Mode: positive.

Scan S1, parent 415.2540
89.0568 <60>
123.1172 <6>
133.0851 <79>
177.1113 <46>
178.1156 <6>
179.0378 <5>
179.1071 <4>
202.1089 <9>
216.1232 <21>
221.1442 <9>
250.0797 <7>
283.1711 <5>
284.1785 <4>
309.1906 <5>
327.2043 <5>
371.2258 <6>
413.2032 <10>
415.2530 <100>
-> [M+H]+ of C18H38O10, probably Nonaethylene glycol, OCCOCCOCCOCCOCCOCCOCCOCCOCCO. A better scan would help confirm this. (p = 0.77). Elutes at 2.4 min.
Candidates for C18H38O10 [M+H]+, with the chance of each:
- 0.77 Nonaethylene glycol, OCCOCCOCCOCCOCCOCCOCCOCCOCCO
- 0.04 OCCOCCOCCOCC(COCCO)COCCOCCOCCO
- 0.03 OCCOCCOCCOCCOCCOCC(O)CCC(CO)(CO)CO
- 0.16 other
Fragment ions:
- 415.2530: C18H39O10+ precursor
- 371.2258: C16H35O9+ (C2H4O lost)
- 309.1906: C14H29O7+ (C4H10O3 lost)
- 179.1071: C11H15O2+
- 177.1113: C8H17O4+
- 133.0851: C6H13O3+
- 123.1172: C9H15+

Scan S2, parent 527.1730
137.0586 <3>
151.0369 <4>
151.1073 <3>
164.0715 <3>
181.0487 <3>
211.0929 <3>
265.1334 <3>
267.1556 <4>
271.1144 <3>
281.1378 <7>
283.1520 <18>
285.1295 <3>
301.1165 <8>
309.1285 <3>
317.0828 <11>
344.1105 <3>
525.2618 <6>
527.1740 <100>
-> Best ion formula, uncertain: C22H32NaO13+. A better scan would help confirm this. (p = 0.77). Elutes at 2.4 min.
Fragment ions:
- 527.1740: C22H32NaO13+ precursor
- 344.1105: C15H20O9+•
- 317.0828: C11H18NaO9+
- 285.1295: C12H22NaO6+
- 283.1520: C13H24NaO5+
- 281.1378: C15H21O5+
- 271.1144: C11H20NaO6+
- 267.1556: C13H24NaO4+
- 211.0929: C9H16NaO4+
- 181.0487: C9H9O4+
- 151.0369: C6H8NaO3+
- 137.0586: C8H9O2+

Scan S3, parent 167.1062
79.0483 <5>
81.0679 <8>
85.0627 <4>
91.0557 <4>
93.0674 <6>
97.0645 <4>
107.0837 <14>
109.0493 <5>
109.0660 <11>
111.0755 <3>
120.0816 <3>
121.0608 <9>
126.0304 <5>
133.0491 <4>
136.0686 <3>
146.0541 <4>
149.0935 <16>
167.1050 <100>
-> Low-mass fragments fit 97.0645 C6H9O+. Elutes at 2.4 min.

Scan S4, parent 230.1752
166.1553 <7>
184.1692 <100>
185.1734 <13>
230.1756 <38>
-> Ion C12H24NO3+, likely [M+H]+ of C12H23NO3; structure open. Likely class: Carboxylic acids and derivatives. A better scan would help confirm this. (p = 0.92). Elutes at 2.5 min.
Fragment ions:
- 230.1756: C12H24NO3+ precursor
- 184.1692: C11H22NO+ (CH2O2 lost)

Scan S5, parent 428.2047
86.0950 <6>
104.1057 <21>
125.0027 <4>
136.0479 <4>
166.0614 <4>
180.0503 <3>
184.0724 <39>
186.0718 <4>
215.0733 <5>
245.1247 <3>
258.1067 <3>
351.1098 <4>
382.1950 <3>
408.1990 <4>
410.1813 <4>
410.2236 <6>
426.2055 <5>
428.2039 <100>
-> Tentatively the lipid LPC 9:1;O2 (C17H34NO9P, [M+H]+). Elutes at 2.5 min.

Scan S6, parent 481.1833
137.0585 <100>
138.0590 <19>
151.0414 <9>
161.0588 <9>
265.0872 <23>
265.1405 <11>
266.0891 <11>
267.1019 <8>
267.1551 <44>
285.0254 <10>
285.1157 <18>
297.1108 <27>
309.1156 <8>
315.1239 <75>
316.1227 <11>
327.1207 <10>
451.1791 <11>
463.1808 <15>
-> Best ion formula, uncertain: C27H29O8+. A better scan would help confirm this. Elutes at 2.5 min.

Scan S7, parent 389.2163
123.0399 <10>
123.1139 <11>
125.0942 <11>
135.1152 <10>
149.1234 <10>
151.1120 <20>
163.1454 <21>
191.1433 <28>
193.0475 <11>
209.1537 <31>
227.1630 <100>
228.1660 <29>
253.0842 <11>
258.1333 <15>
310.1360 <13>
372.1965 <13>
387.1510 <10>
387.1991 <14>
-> Ion C19H33O8+, likely [M+H]+ of C19H32O8; structure open. (p = 0.81). Elutes at 2.5 min.
Candidates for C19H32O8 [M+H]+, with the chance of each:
- 0.19 9,13-Dihydroxy-4-megastigmen-3-one 9-glucoside, CC(CCC1C(CO)=CC(=O)CC1(C)C)OC1OC(CO)C(O)C(O)C1O
- 0.09 CC(O)CCC1C(COC2OC(CO)C(O)C(O)C2O)=CC(=O)CC1(C)C
- 0.07 icariside B5, CC1=CC(=O)CC(C)(C)C1(O)CCC(C)OC1OC(CO)C(O)C(O)C1O
- 0.65 other
Fragment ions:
- 227.1630: C13H23O3+ (C6H10O5 lost)
- 209.1537: C13H21O2+ (C6H12O6 lost)
- 191.1433: C13H19O+ (C6H14O7 lost)
- 151.1120: C10H15O+

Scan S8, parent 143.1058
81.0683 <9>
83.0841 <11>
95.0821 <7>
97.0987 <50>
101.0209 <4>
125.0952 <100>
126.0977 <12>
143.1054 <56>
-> Mass differences fit H2O to 125.0952, C2H4O2 to 83.0841. Elutes at 2.5 min.

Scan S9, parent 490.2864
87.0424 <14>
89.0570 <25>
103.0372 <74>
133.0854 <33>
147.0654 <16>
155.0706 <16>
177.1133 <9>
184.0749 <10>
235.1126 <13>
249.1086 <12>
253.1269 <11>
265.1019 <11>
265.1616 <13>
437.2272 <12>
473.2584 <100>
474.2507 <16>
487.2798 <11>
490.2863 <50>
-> Tentatively Laninamivir octanoate, CCCCCCCC(=O)OCC(O)C(OC)C1OC(C(=O)O)=CC(NC(=N)N)C1NC(C)=O (C21H36N4O8, [M+NH4]+). A better scan would help confirm this. (p = 0.54). Elutes at 2.5 min.
Candidates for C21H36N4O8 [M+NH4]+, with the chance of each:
- 0.54 Laninamivir octanoate, CCCCCCCC(=O)OCC(O)C(OC)C1OC(C(=O)O)=CC(NC(=N)N)C1NC(C)=O
- 0.46 other
Fragment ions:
- 490.2863: C21H40N5O8+ precursor
- 473.2584: C21H37N4O8+ (NH3 lost)
- 265.1019: C9H17N2O7+
- 253.1269: C10H21O7+
- 249.1086: C9H17N2O6+
- 184.0749: C12H10NO+
- 177.1133: C9H13N4+
- 155.0706: C8H11O3+
- 133.0854: C6H13O3+

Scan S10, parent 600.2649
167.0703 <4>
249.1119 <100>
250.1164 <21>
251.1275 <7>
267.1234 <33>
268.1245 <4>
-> [M+NH4]+ of C28H38O13; a weak lead is Lyoniresinol 9'-glucoside, COc1cc(C2c3c(cc(OC)c(O)c3OC)CC(CO)C2COC2OC(CO)C(O)C(O)C2O)cc(OC)c1O or something close to it. Likely class: Lignan glycosides. (p = 0.55). Elutes at 2.6 min.
Candidates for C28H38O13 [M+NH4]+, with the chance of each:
- 0.55 Lyoniresinol 9'-glucoside, COc1cc(C2c3c(cc(OC)c(O)c3OC)CC(CO)C2COC2OC(CO)C(O)C(O)C2O)cc(OC)c1O
- 0.17 Lyoniresinol 9-glucoside, COc1cc(C2c3c(cc(OC)c(O)c3OC)CC(COC3OC(CO)C(O)C(O)C3O)C2CO)cc(OC)c1O
- 0.28 other
Fragment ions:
- 267.1234: C14H19O5+
- 251.1275: C14H19O4+
- 249.1119: C14H17O4+
- 167.0703: C9H11O3+

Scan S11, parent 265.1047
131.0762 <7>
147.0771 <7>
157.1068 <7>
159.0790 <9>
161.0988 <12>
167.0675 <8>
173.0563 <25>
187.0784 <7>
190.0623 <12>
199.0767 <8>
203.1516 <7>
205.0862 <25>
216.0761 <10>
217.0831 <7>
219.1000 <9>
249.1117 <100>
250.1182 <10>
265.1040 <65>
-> Best ion formula, uncertain: C12H18NaO5+. A better scan would help confirm this. Elutes at 2.6 min.

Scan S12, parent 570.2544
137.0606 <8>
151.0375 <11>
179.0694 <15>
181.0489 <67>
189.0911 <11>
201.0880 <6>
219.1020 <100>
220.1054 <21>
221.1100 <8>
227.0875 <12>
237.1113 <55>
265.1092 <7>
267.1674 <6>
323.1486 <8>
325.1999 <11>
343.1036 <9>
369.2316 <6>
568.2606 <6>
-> Ion C27H40NO12+, likely [M+NH4]+ of C27H36O12; structure open. (p = 0.90). Elutes at 2.6 min.
Fragment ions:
- 325.1999: C18H29O5+
- 323.1486: C17H23O6+
- 237.1113: C13H17O4+
- 219.1020: C13H15O3+
- 189.0911: C12H13O2+
- 181.0489: C9H9O4+
- 179.0694: C10H11O3+

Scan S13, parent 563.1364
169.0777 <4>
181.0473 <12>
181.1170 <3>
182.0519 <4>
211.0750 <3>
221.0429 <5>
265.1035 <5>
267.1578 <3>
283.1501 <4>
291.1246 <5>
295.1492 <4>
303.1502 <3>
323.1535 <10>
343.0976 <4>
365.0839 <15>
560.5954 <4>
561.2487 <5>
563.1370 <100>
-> Best ion formula, uncertain: C24H28NaO14+. A better scan would help confirm this. Elutes at 2.6 min.

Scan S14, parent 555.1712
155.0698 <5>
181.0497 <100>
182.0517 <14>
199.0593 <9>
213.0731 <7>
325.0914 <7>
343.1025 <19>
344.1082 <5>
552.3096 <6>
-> Ion C25H31O14+, likely [M+H]+ of C25H30O14; structure open. Likely class: Tannins. (p = 0.90). Elutes at 2.6 min.
Fragment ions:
- 343.1025: C15H19O9+
- 325.0914: C15H17O8+
- 199.0593: C9H11O5+
- 181.0497: C9H9O4+
- 155.0698: C8H11O3+

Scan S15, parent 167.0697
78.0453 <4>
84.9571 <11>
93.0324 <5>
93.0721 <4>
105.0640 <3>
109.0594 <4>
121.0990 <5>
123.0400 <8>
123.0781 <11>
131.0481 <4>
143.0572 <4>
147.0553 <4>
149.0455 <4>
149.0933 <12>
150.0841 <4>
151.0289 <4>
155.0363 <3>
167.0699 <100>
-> Best ion formula, uncertain: C9H11O3+. A better scan would help confirm this. Elutes at 2.6 min.

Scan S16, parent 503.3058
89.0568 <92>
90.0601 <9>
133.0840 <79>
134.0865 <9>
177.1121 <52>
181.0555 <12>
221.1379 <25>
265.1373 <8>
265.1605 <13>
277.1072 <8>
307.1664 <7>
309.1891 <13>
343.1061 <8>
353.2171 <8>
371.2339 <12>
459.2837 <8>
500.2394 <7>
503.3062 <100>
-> The ion is C22H47O12+. A better scan would help confirm this. Elutes at 2.6 min.

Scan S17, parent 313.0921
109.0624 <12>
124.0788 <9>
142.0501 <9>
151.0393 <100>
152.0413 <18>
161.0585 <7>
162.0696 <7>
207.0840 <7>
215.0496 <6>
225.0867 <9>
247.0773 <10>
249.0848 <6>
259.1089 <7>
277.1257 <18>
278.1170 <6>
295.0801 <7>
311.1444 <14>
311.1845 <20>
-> Best ion formula, uncertain: C14H17O8+. (p = 0.58). Elutes at 2.6 min.
Fragment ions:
- 295.0801: C14H15O7+ (H2O lost)
- 161.0585: C10H9O2+ (C4H8O6 lost)
- 151.0393: C8H7O3+ (C6H10O5 lost)

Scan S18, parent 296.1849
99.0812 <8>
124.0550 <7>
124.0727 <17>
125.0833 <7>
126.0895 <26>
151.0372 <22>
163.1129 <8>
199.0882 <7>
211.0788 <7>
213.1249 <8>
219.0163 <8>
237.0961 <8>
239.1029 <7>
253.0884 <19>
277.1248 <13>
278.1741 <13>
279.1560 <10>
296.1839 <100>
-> Best ion formula, uncertain: C16H26NO4+. A better scan would help confirm this. Elutes at 2.6 min.

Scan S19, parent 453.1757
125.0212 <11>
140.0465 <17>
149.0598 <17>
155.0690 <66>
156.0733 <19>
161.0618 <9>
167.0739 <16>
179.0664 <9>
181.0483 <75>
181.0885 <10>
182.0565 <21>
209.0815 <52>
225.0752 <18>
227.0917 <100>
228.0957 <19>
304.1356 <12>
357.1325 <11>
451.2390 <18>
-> Best ion formula, uncertain: C22H29O10+. (p = 0.85). Elutes at 2.6 min.
Fragment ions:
- 357.1325: C20H21O6+ (C2H8O4 lost)
- 227.0917: C11H15O5+
- 225.0752: C11H13O5+
- 182.0565: C9H10O4+•
- 181.0483: C9H9O4+
- 155.0690: C8H11O3+
- 149.0598: C9H9O2+
- 140.0465: C7H8O3+•

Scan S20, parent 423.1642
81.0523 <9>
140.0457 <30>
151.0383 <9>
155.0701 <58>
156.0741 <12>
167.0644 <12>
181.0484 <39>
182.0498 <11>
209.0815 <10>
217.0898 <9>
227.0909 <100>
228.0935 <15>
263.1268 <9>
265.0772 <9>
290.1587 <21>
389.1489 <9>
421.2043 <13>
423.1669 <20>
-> Best ion formula, uncertain: C21H27O9+. (p = 0.61). Elutes at 2.6 min.
Candidates, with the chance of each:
- 0.30 COc1cc(C(O)C(CO)Oc2c(OC)cc(C(O)C(O)CO)cc2OC)ccc1O as [M+H-H2O]+
- 0.04 COc1cc(C(O)C(CO)Oc2c(OC)cc(C(=O)CCO)cc2OC)ccc1O as [M+H]+
- 0.66 other
Fragment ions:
- 423.1669: C21H27O9+ precursor
- 263.1268: C15H19O4+ (C6H8O5 lost)
- 227.0909: C11H15O5+ (C10H12O4 lost)
- 181.0484: C9H9O4+
- 155.0701: C8H11O3+
- 151.0383: C8H7O3+
- 140.0457: C7H8O3+•

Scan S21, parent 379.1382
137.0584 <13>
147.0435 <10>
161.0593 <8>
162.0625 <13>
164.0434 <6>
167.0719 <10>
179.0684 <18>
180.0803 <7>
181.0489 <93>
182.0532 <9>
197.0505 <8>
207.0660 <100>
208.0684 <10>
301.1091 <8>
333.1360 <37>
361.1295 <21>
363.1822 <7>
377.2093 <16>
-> The ion is C19H23O8+. A better scan would help confirm this. Elutes at 2.7 min.

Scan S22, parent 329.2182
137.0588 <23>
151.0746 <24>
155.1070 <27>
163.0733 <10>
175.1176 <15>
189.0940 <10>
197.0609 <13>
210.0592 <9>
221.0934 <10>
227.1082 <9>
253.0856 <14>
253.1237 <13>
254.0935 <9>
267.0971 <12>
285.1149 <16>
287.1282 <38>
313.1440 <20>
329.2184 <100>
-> The ion is C15H29N4O4+. A better scan would help confirm this. Elutes at 2.7 min.

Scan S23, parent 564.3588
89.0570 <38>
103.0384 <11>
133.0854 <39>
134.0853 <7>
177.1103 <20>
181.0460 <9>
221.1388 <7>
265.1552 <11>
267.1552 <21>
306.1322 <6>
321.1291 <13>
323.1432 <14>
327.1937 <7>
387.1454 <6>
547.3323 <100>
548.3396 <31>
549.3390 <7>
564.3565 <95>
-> [M+NH4]+ of C24H50O13, probably dodecaethylene glycol, OCCOCCOCCOCCOCCOCCOCCOCCOCCOCCOCCOCCO. A better scan would help confirm this. (p = 0.78). Elutes at 2.7 min.
Candidates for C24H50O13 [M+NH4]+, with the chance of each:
- 0.78 dodecaethylene glycol, OCCOCCOCCOCCOCCOCCOCCOCCOCCOCCOCCOCCO
- 0.04 COC(COCCOCCOCCOCCOCCOCCOCCOCCOCCOCCO)OC
- 0.18 other
Fragment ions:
- 564.3565: C24H54NO13+ precursor
- 547.3323: C24H51O13+ (NH3 lost)
- 306.1322: C16H20NO5+
- 221.1388: C10H21O5+
- 133.0854: C6H13O3+
- 103.0384: C4H7O3+

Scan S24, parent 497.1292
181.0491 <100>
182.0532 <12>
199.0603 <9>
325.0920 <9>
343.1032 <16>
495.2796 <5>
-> Ion C22H25O13+, likely [M+H]+ of C22H24O13; structure open. Likely class: Tannins. (p = 1.00). Elutes at 2.8 min.
Candidates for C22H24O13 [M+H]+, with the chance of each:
- 0.24 COc1cc(C(=O)OCC2OC(Oc3ccc(O)c(C(=O)O)c3)C(O)C(O)C2O)cc(OC)c1O
- 0.76 other
Fragment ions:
- 343.1032: C15H19O9+ (C7H6O4 lost)
- 325.0920: C15H17O8+ (C7H8O5 lost)
- 199.0603: C9H11O5+
- 181.0491: C9H9O4+

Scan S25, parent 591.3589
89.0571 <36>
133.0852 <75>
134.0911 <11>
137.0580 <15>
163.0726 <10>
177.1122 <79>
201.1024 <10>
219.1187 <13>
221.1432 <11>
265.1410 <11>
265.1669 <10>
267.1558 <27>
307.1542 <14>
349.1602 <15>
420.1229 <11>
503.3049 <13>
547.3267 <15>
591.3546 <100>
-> [M+H]+ of C26H54O14, probably HO-PEG13-OH, OCCOCCOCCOCCOCCOCCOCCOCCOCCOCCOCCOCCOCCO. Elutes at 2.8 min.
